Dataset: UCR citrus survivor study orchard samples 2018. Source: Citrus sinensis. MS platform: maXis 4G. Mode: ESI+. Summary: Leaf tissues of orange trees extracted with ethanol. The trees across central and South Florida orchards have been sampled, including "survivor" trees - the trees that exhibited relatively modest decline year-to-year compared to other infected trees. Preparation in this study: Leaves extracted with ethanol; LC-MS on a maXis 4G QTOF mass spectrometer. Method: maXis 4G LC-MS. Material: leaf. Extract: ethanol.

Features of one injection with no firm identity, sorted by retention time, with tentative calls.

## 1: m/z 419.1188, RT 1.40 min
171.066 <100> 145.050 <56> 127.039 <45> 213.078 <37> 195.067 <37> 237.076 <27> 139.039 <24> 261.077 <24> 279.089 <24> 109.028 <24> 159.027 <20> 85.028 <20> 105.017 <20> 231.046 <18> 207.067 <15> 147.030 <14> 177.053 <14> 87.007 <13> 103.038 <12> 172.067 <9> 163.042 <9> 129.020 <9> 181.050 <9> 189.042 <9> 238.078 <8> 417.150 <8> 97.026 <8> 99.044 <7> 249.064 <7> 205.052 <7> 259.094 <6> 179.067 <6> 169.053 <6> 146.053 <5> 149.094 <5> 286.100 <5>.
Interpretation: Best ion formula, uncertain: C17H23O12+. This ion alone may not settle the call.

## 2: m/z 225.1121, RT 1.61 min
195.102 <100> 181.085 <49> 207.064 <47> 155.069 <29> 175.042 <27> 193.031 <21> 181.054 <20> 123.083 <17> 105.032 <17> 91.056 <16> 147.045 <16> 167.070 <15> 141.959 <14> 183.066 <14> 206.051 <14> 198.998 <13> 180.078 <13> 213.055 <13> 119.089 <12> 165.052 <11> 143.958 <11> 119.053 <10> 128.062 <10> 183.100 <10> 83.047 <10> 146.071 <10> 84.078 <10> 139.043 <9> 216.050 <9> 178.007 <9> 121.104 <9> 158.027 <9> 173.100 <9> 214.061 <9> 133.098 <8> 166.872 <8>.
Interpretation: Losses from the precursor: C2H2O to 183.100, C3H6 to 183.066. Best ion formula, uncertain: C12H17O4+.

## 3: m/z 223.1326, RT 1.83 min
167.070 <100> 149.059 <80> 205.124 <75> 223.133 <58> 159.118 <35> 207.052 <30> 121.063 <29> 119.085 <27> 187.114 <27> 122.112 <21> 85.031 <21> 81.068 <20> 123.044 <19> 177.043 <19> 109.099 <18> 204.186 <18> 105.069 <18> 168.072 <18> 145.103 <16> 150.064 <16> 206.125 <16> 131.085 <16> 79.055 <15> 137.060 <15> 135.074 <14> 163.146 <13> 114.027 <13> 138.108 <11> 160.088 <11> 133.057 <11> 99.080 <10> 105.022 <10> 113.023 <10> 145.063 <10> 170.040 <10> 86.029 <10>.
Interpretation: Losses from the precursor: C4H8 to 167.070. The ion is C13H19O3+. This scan alone may not settle the call.

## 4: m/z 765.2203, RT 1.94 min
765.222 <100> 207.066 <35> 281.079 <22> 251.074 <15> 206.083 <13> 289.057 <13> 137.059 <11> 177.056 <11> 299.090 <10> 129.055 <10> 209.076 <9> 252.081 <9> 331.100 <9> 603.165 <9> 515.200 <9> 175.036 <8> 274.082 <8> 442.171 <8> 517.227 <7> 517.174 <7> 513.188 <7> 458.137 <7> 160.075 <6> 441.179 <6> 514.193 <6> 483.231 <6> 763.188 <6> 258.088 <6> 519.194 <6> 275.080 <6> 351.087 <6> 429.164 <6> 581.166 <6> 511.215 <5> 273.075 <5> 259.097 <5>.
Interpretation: Losses from the precursor: C6H10O5 to 603.165. Ion C33H42NaO19+, likely [M+Na]+ of C33H42O19; structure open. Likely class: Flavonoids. This scan alone may not settle the call.
Ranked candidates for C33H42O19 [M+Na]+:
- CC1OC(OC2C(Oc3cc(O)c4c(c3)OC(c3ccc(O)cc3)CC4=O)OC(CO)C(O)C2O)C(O)C(O)C1OC1OC(CO)C(O)C(O)C1O: 0.05
- CC1OC(OC2C(Oc3cc(O)c4c(c3)OC(c3ccc(OC5OC(CO)C(O)C(O)C5O)cc3)CC4=O)OC(CO)C(O)C2O)C(O)C(O)C1O: 0.04
- CC1OC(OCC2OC(Oc3cc(O)c4c(c3)OC(c3ccc(OC5OC(CO)C(O)C(O)C5O)cc3)CC4=O)C(O)C(O)C2O)C(O)C(O)C1O: 0.04
- not listed: 0.87

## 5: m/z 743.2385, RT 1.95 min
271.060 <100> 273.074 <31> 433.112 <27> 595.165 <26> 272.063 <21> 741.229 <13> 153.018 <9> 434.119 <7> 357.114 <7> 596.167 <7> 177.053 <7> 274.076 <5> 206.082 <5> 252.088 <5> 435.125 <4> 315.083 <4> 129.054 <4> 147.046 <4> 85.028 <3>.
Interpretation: Ion C33H43O19+, likely [M+H]+ of C33H42O19; structure open. Likely class: Flavonoids.
Ranked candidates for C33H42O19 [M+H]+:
- CC1OC(OCC2OC(Oc3cc(O)c4c(c3)OC(c3ccc(OC5OC(CO)C(O)C(O)C5O)cc3)CC4=O)C(O)C(O)C2O)C(O)C(O)C1O: 0.08
- CC1OC(OC2C(Oc3cc(O)c4c(c3)OC(c3ccc(O)cc3)CC4=O)OC(COC3OC(CO)C(O)C(O)C3O)C(O)C2O)C(O)C(O)C1O (in silico): 0.08
- CC1OC(OC2C(Oc3cc(O)c4c(c3)OC(c3ccc(O)cc3)CC4=O)OC(CO)C(O)C2O)C(O)C(O)C1OC1OC(CO)C(O)C(O)C1O: 0.06
- CC1OC(OC2C(Oc3cc(O)c4c(c3)OC(c3ccc(OC5OC(CO)C(O)C(O)C5O)cc3)CC4=O)OC(CO)C(O)C2O)C(O)C(O)C1O: 0.04
- not listed: 0.74

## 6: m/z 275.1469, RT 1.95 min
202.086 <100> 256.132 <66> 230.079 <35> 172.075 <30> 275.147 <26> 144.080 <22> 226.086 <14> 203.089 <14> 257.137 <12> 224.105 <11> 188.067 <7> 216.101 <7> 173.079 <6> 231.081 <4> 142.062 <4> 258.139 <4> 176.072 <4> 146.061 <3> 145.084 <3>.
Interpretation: Ion C16H20NO3+, likely [M+H]+ of C16H19NO3; structure open. What was isolated is the M+1 isotope of that ion.

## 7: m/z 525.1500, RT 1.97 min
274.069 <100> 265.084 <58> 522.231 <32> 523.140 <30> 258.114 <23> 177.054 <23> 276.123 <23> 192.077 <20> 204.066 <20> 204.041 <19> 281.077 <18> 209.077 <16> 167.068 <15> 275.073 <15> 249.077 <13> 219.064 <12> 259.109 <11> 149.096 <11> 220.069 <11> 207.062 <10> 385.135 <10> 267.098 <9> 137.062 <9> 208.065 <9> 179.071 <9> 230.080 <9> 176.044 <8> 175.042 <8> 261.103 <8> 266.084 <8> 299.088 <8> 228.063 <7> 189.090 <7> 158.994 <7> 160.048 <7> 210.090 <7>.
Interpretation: Tentatively n-carboxyacetyl-d-phenylalanine, O=C(O)CC(=O)NC(Cc1ccccc1)C(=O)O (C12H13NO5, [2M+Na]+). This ion alone may not settle the call.

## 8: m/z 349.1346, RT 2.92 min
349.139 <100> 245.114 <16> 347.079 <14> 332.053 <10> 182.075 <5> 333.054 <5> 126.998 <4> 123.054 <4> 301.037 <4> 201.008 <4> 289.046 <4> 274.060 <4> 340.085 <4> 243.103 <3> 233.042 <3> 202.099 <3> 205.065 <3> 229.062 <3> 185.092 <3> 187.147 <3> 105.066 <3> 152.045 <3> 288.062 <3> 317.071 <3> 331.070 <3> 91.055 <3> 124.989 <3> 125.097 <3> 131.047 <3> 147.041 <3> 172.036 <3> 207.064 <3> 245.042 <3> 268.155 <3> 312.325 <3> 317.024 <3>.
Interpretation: Low-mass fragments fit 152.045 C6H6N3O2+. No formula scored well. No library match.
